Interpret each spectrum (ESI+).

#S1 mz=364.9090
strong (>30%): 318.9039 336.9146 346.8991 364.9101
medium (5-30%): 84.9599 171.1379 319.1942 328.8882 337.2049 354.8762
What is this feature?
Reads as inorganic or metal-containing ion. (p = 0.80). Retention time: 0.2 min.

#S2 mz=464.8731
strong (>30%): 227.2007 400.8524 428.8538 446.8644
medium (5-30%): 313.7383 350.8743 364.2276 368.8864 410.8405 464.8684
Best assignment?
Reads as inorganic or metal-containing ion. (p = 0.80). Retention time: 0.2 min.

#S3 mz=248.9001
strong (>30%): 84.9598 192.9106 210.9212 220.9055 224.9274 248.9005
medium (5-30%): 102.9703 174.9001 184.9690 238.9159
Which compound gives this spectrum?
Reads as inorganic or metal-containing ion. (p = 0.80). Retention time: 0.2 min.

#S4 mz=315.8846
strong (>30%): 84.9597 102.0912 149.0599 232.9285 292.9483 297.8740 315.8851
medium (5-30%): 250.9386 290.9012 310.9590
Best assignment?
Reads as inorganic or metal-containing ion. (p = 0.80). Retention time: 0.2 min.

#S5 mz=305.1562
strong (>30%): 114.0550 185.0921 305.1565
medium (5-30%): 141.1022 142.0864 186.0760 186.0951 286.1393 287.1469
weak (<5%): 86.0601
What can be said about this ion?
The ion is C12H26NaO7+. This ion alone may not settle the call. Retention time: 0.2 min.

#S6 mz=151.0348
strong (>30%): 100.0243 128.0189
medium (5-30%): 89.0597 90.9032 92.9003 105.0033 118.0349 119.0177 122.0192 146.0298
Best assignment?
No confident match or formula. Retention time: 0.2 min.

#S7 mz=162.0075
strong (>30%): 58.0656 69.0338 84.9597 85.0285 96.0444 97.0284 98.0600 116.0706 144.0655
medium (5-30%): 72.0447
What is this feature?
Reads as inorganic or metal-containing ion. This scan alone may not settle the call. (p = 0.76). Retention time: 0.2 min.

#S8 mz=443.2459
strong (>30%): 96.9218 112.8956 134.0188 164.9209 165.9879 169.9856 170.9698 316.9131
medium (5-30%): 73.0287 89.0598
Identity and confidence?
Tentative composition C19H39O11+. This scan alone may not settle the call. Much of the strong signal is not assigned to this ion. Retention time: 0.2 min.

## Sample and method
Species: Homo sapiens
Mass spectrometer: Q Exactive
Study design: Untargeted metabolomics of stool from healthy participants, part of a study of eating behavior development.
Material: stool
Method: C18 RP-UHPLC, Q Exactive, positive mode
Clinical group: healthy
Extract: ethanol-water (9:1)
Data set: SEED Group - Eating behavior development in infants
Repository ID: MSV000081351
